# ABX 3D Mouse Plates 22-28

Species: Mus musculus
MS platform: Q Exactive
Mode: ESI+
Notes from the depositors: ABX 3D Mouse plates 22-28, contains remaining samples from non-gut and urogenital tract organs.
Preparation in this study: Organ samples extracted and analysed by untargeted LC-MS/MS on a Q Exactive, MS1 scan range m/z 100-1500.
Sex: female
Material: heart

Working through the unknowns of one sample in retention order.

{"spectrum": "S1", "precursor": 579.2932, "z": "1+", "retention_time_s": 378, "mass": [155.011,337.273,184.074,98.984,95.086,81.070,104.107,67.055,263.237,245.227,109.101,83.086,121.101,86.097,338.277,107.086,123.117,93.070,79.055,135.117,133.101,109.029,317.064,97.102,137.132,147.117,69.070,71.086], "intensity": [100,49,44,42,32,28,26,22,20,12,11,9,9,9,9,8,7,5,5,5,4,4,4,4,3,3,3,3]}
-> Fragments with one fitting formula: 123.117 C9H15+, 121.101 C9H13+, 109.101 C8H13+, 107.086 C8H11+, 104.107 C5H14NO+, 95.086 C7H11+, 93.070 C7H9+, 86.097 C5H12N+, 83.086 C6H11+, 81.070 C6H9+, 79.055 C6H7+, 67.055 C5H7+. Formula: undetermined. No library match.

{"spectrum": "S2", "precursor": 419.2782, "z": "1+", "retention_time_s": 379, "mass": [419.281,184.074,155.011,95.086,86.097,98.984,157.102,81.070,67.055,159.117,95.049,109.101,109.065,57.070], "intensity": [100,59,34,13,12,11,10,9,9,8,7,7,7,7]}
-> Fragments with one fitting formula: 159.117 C12H15+, 157.102 C12H13+, 109.101 C8H13+, 109.065 C7H9O+, 95.086 C7H11+, 95.049 C6H7O+, 86.097 C5H12N+, 81.070 C6H9+, 67.055 C5H7+, 57.070 C4H9+. Formula: undetermined. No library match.

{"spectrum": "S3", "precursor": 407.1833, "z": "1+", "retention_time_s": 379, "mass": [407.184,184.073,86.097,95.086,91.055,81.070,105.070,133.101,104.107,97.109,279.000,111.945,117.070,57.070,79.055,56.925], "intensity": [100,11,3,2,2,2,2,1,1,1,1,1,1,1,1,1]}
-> Fragments with one fitting formula: 133.101 C10H13+, 117.070 C9H9+, 105.070 C8H9+, 104.107 C5H14NO+, 95.086 C7H11+, 91.055 C7H7+, 86.097 C5H12N+, 81.070 C6H9+, 79.055 C6H7+, 57.070 C4H9+. Formula: undetermined. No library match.

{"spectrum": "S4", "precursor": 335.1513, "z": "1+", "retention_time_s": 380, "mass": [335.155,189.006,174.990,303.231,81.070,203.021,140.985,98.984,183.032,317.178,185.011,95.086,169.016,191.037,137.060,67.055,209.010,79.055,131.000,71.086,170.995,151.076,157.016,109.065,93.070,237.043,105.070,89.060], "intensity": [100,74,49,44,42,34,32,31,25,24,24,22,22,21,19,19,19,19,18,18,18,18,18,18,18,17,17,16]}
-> Reads as nickel adduct ion (NiC16H27N3O+). This scan alone may not settle the call.

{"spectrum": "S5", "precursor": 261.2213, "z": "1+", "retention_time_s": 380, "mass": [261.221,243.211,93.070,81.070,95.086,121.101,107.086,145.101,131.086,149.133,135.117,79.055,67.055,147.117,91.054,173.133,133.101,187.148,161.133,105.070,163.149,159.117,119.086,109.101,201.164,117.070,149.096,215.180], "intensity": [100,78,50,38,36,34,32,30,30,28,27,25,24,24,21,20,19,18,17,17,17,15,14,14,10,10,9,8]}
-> Tentatively the lipid FA 18:3 (C18H30O2, [M+H-H2O]+).
Assigned peaks: 67.055 = C5H7+; 79.055 = C6H7+; 81.070 = C6H9+; 91.054 = C7H7+; 93.070 = C7H9+; 95.086 = C7H11+; 105.070 = C8H9+; 107.086 = C8H11+; 109.101 = C8H13+; 117.070 = C9H9+; 119.086 = C9H11+; 121.101 = C9H13+; 131.086 = C10H11+; 133.101 = C10H13+; 135.117 = C10H15+; 145.101 = C11H13+; 147.117 = C11H15+; 149.096 = C10H13O+; 149.133 = C11H17+; 159.117 = C12H15+; 161.133 = C12H17+; 163.149 = C12H19+; 173.133 = C13H17+; 187.148 = C14H19+; 201.164 = C15H21+; 215.180 = C16H23+; 243.211 = C18H27+; 261.221 = C18H29O+ (precursor)

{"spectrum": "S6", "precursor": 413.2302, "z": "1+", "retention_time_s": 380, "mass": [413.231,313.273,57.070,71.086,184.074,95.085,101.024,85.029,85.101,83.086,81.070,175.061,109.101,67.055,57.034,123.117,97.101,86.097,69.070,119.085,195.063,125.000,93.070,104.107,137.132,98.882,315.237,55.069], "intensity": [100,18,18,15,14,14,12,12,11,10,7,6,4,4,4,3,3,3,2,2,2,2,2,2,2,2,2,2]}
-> Fragments with one fitting formula: 137.132 C10H17+, 123.117 C9H15+, 119.085 C9H11+, 109.101 C8H13+, 104.107 C5H14NO+, 101.024 C4H5O3+, 97.101 C7H13+, 95.085 C7H11+, 93.070 C7H9+, 86.097 C5H12N+, 85.101 C6H13+, 85.029 C4H5O2+, 83.086 C6H11+, 81.070 C6H9+, 71.086 C5H11+, 69.070 C5H9+, 67.055 C5H7+, 57.070 C4H9+, 57.034 C3H5O+. Formula: undetermined. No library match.

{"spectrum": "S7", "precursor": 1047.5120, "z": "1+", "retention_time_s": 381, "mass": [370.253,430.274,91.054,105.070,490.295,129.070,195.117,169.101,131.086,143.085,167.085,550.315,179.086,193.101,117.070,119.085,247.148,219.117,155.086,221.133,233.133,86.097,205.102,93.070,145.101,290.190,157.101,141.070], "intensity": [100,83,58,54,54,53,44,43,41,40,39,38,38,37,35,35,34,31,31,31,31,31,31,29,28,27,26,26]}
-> Fragments with one fitting formula: 169.101 C13H13+, 157.101 C12H13+, 155.086 C12H11+, 145.101 C11H13+, 143.085 C11H11+, 141.070 C11H9+, 131.086 C10H11+, 129.070 C10H9+, 119.085 C9H11+, 117.070 C9H9+, 105.070 C8H9+, 93.070 C7H9+, 91.054 C7H7+, 86.097 C5H12N+. Formula: undetermined. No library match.

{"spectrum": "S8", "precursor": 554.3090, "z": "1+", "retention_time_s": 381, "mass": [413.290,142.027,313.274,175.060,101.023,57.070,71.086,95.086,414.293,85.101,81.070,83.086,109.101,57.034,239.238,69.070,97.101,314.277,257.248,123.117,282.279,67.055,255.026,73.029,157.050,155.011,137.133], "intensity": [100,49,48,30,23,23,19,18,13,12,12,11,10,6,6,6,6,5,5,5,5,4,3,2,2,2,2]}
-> Probably PE 20:1;O2, C25H48NO10P, as [M+H]+.
Assigned peaks: 57.034 = C3H5O+; 57.070 = C4H9+; 67.055 = C5H7+; 69.070 = C5H9+; 71.086 = C5H11+; 81.070 = C6H9+; 83.086 = C6H11+; 85.101 = C6H13+; 95.086 = C7H11+; 97.101 = C7H13+; 101.023 = C4H5O3+; 109.101 = C8H13+; 123.117 = C9H15+; 142.027 = C2H9NO4P+; 175.060 = C7H11O5+; 239.238 = C16H31O+; 257.248 = C16H33O2+; 282.279 = C18H36NO+; 313.274 = C19H37O3+; 413.290 = C23H41O6+

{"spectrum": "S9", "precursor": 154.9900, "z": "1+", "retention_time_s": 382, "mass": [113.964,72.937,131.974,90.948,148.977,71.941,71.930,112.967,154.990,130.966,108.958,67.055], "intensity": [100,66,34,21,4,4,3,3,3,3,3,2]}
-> Likely inorganic or metal-containing ion.

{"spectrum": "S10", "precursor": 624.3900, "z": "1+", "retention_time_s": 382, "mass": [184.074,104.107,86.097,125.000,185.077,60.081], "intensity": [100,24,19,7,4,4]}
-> Tentatively the lipid PC 22:1;O2 (C30H58NO10P, [M+H]+).
Assigned peaks: 60.081 = C3H10N+; 86.097 = C5H12N+; 104.107 = C5H14NO+; 125.000 = C2H6O4P+; 184.074 = C5H15NO4P+

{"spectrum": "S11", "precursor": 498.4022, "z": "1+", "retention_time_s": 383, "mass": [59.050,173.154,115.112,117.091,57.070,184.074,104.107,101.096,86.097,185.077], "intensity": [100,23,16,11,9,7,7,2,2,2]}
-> Ion C25H56NO8+, likely [M+NH4]+ of C25H52O8; structure open. This scan alone may not settle the call.
Ranked candidates for C25H52O8 [M+NH4]+: 18% CCCCOCC(C)OCC(C)OCC(C)OCC(C)OCC(C)OCC(C)OCC(C)O; 5% CCCCOC(C)COC(C)COC(C)COC(C)COC(C)COC(C)COC(C)CO; 77% not listed
Assigned peaks: 57.070 = C4H9+; 59.050 = C3H7O+; 115.112 = C7H15O+; 117.091 = C6H13O2+; 173.154 = C10H21O2+

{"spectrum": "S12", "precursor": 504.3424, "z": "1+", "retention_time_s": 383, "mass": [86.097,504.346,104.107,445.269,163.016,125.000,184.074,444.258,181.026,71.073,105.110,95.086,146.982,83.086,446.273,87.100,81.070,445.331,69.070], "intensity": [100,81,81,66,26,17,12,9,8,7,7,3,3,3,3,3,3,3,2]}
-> Probably LPC O-16:0, C24H52NO6P, as [M+Na]+. Another ion of the same compound would help confirm this.
Assigned peaks: 86.097 = C5H12N+; 104.107 = C5H14NO+; 445.269 = C21H43NaO6P+; 504.346 = C24H52NNaO6P+ (precursor)

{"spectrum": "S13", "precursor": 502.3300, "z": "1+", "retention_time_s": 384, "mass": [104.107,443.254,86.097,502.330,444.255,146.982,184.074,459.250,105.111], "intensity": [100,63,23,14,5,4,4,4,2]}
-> Ion C24H50NNaO6P+, likely [M+Na]+ of C24H50NO6P; structure open.
Assigned peaks: 86.097 = C5H12N+; 104.107 = C5H14NO+; 146.982 = C2H5NaO4P+; 443.254 = C21H41NaO6P+; 502.330 = C24H50NNaO6P+ (precursor)

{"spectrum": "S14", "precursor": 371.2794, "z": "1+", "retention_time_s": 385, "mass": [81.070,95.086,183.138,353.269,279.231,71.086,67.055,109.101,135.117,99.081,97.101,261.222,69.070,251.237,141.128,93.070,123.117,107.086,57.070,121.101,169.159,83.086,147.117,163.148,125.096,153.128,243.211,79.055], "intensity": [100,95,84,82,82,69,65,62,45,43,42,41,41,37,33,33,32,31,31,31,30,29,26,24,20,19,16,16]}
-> Tentatively the lipid MG 18:2;O (C21H38O5, [M+H]+).
Assigned peaks: 57.070 = C4H9+; 67.055 = C5H7+; 69.070 = C5H9+; 71.086 = C5H11+; 79.055 = C6H7+; 81.070 = C6H9+; 83.086 = C6H11+; 93.070 = C7H9+; 95.086 = C7H11+; 97.101 = C7H13+; 99.081 = C6H11O+; 107.086 = C8H11+; 109.101 = C8H13+; 121.101 = C9H13+; 123.117 = C9H15+; 125.096 = C8H13O+; 135.117 = C10H15+; 141.128 = C9H17O+; 147.117 = C11H15+; 153.128 = C10H17O+; 163.148 = C12H19+; 169.159 = C11H21O+; 183.138 = C11H19O2+; 243.211 = C18H27+; 251.237 = C17H31O+; 261.222 = C18H29O+; 279.231 = C18H31O2+; 353.269 = C21H37O4+

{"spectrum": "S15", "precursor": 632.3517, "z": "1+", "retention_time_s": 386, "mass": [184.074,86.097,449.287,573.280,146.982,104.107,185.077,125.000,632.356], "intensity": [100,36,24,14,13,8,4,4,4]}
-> Precursor loses C3H9N to 573.280. Fragments with one fitting formula: 104.107 C5H14NO+, 86.097 C5H12N+. Formula: undetermined. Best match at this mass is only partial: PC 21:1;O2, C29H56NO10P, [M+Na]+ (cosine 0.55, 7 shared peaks).

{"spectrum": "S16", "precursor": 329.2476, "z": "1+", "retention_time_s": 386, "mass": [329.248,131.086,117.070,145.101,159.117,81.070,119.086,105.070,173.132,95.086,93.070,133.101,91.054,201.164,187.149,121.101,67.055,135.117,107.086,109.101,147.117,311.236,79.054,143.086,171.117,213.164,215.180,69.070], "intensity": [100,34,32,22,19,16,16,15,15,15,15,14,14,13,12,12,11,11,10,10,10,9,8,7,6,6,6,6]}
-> Probably FA 22:5;O, C22H34O3, as [M+H-H2O]+.
Assigned peaks: 67.055 = C5H7+; 69.070 = C5H9+; 79.054 = C6H7+; 81.070 = C6H9+; 91.054 = C7H7+; 93.070 = C7H9+; 95.086 = C7H11+; 105.070 = C8H9+; 107.086 = C8H11+; 109.101 = C8H13+; 117.070 = C9H9+; 119.086 = C9H11+; 121.101 = C9H13+; 131.086 = C10H11+; 133.101 = C10H13+; 135.117 = C10H15+; 143.086 = C11H11+; 145.101 = C11H13+; 147.117 = C11H15+; 159.117 = C12H15+; 171.117 = C13H15+; 173.132 = C13H17+; 187.149 = C14H19+; 201.164 = C15H21+; 213.164 = C16H21+; 215.180 = C16H23+; 329.248 = C22H33O2+ (precursor)

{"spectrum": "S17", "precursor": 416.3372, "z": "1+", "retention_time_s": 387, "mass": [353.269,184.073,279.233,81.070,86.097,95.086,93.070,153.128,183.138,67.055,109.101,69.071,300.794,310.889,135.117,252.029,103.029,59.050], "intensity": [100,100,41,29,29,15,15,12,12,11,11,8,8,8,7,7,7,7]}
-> Fragments with one fitting formula: 153.128 C10H17O+, 135.117 C10H15+, 109.101 C8H13+, 95.086 C7H11+, 93.070 C7H9+, 86.097 C5H12N+, 81.070 C6H9+, 69.071 C5H9+, 67.055 C5H7+, 59.050 C3H7O+. Formula: undetermined. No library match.

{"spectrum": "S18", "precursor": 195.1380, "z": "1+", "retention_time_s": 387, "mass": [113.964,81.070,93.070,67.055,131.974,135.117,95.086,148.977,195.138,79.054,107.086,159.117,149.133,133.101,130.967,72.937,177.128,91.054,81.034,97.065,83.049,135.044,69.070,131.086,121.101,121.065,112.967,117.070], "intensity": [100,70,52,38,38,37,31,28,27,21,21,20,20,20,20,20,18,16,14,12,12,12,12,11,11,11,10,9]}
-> Ion C12H19O2+, likely [M+H]+ of C12H18O2; structure open. Likely class: Lactones.
Assigned peaks: 67.055 = C5H7+; 69.070 = C5H9+; 79.054 = C6H7+; 81.034 = C5H5O+; 81.070 = C6H9+; 83.049 = C5H7O+; 91.054 = C7H7+; 93.070 = C7H9+; 95.086 = C7H11+; 97.065 = C6H9O+; 107.086 = C8H11+; 117.070 = C9H9+; 121.065 = C8H9O+; 121.101 = C9H13+; 131.086 = C10H11+; 133.101 = C10H13+; 135.117 = C10H15+; 149.133 = C11H17+; 159.117 = C12H15+; 177.128 = C12H17O+; 195.138 = C12H19O2+ (precursor)

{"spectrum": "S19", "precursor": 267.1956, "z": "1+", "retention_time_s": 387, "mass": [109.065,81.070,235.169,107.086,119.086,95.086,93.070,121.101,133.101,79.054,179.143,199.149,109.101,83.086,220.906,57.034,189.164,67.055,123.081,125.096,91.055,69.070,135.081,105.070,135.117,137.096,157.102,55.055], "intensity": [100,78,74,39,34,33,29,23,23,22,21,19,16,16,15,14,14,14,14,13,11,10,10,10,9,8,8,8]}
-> Tentatively the lipid FA 15:3;O methyl ester (C16H26O3, [M+H]+).
Assigned peaks: 55.055 = C4H7+; 57.034 = C3H5O+; 67.055 = C5H7+; 69.070 = C5H9+; 79.054 = C6H7+; 81.070 = C6H9+; 83.086 = C6H11+; 91.055 = C7H7+; 93.070 = C7H9+; 95.086 = C7H11+; 105.070 = C8H9+; 107.086 = C8H11+; 109.065 = C7H9O+; 109.101 = C8H13+; 119.086 = C9H11+; 121.101 = C9H13+; 123.081 = C8H11O+; 125.096 = C8H13O+; 133.101 = C10H13+; 135.081 = C9H11O+; 135.117 = C10H15+; 137.096 = C9H13O+; 179.143 = C12H19O+; 189.164 = C14H21+; 199.149 = C15H19+; 235.169 = C15H23O2+
